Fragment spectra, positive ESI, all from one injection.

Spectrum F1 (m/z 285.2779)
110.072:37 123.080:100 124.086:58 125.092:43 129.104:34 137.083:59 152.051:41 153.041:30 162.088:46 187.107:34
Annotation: Best ion formula, uncertain: C18H37O2+. Some main peaks are unassigned, so the spectrum may be mixed. tR 0.5 min.

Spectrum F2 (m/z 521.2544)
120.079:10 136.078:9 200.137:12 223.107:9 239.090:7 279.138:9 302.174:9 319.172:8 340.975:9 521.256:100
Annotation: Best ion formula, uncertain: C22H42NaO12+. Another ion of the same compound would help confirm this. tR 3.6 min.

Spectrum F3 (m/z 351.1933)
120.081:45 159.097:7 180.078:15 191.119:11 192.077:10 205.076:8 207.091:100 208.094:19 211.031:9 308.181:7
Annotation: C19H23N6O+; most likely C19H22N6O as [M+H]+. No structure assigned. A better scan would help confirm this. tR 3.8 min.
Annotated peaks: 120.081 C8H10N+; 191.119 C11H15N2O+ (loss of C8H8N4); 205.076 C14H9N2+ (loss of C5H14N4O); 207.091 C14H11N2+ (loss of C5H12N4O)
Ranked candidates for C19H22N6O [M+H]+: CC(C)C(NCc1ccc(-c2ccccc2-c2nn[nH]n2)cc1)C(N)=O (in silico), p=0.12; something else, p=0.88

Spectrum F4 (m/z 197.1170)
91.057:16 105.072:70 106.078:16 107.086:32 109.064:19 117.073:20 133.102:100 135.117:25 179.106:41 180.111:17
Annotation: Tentatively Loliolide, CC1(C)CC(O)CC2(C)OC(=O)C=C12 (C11H16O3, [M+H]+). tR 3.8 min.
Annotated peaks: 107.086 C8H11+ (loss of C3H6O3); 109.064 C7H9O+ (loss of C4H8O2); 133.102 C10H13+ (loss of CH2O2 + H2O); 135.117 C10H15+ (loss of CH2O3); 179.106 C11H15O2+ (loss of H2O)
Ranked candidates for C11H16O3 [M+H]+: Loliolide, CC1(C)CC(O)CC2(C)OC(=O)C=C12, p=0.56; something else, p=0.44

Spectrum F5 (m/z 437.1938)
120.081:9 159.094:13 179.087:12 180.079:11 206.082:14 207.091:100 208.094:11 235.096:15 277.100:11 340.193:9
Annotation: Fragments with one fitting formula: 120.081 C8H10N+. tR 4.2 min.

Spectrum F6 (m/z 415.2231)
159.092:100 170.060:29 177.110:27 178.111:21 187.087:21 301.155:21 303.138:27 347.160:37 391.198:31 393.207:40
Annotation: Precursor loses C5H8 to 347.160. Fragments with one fitting formula: 159.092 C10H11N2+. tR 4.5 min.

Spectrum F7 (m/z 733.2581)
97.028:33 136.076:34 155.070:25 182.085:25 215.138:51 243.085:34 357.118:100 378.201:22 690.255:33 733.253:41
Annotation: Precursor loses HNCO to 690.255. tR 4.6 min.

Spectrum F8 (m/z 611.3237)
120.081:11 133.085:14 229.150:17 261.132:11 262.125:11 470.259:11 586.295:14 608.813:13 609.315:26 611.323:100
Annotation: Fragments with one fitting formula: 120.081 C8H10N+. tR 4.7 min.

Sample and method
Species: Homo sapiens
Mass spectrometer: maXis
Study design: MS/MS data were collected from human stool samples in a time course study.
Material: stool
Method: maXis instrument, MS/MS
Study: Human Stool Study from Human Stool
Tags: Human, Time Course, Stool
MassIVE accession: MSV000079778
